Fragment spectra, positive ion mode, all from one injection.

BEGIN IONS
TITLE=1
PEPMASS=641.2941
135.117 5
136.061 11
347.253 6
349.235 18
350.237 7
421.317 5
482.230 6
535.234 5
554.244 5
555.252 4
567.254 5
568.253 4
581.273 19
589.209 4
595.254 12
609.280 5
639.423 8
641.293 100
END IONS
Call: Mass differences fit C2H6O to 595.254, C2H4O2 to 581.273. By mass alone: 135.117 C10H15+. No confident formula. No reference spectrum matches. It comes off at 6.2 min.

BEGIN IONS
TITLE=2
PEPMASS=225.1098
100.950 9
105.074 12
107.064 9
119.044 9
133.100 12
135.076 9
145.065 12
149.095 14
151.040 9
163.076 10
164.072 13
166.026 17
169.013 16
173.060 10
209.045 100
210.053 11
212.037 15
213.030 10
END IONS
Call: No confident formula. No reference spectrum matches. It comes off at 1.6 min.

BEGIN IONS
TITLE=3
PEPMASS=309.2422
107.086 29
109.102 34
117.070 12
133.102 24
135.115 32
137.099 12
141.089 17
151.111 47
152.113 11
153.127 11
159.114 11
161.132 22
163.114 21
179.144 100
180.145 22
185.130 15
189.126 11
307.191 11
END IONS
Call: Composition C19H33O3+; not identified further. It comes off at 7.1 min.

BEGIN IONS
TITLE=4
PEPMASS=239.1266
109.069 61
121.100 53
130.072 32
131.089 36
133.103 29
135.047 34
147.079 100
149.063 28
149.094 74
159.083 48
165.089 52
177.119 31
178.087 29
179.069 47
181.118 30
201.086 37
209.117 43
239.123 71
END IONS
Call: Mass differences fit CH2O to 209.117. No confident formula. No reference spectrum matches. It comes off at 2.5 min.

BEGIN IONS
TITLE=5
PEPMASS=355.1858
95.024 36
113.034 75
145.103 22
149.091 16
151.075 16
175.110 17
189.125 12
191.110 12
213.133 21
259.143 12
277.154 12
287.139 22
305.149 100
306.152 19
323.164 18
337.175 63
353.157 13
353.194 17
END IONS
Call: Mass differences fit H2O to 337.175. Tentative formulas, best first: C17H27N2O6+ 0.81. The first would be C17H26N2O6 as [M+H]+. If C17H27N2O6+: fragment formulas: 337.175 C17H25N2O5+, 305.149 C16H21N2O4+, 287.139 C16H19N2O3+, 277.154 C15H21N2O3+, 259.143 C15H19N2O2+, 151.075 C9H11O2+, 113.034 C4H5N2O2+, 95.024 C4H3N2O+. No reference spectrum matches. It comes off at 3.7 min.

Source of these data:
Sample origin: Atta texana
MS platform: maXis
Setting: fungus garden layer C
Material: fungus garden
Method: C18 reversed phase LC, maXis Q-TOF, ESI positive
Extract: dichloromethane-methanol (2:1)
Data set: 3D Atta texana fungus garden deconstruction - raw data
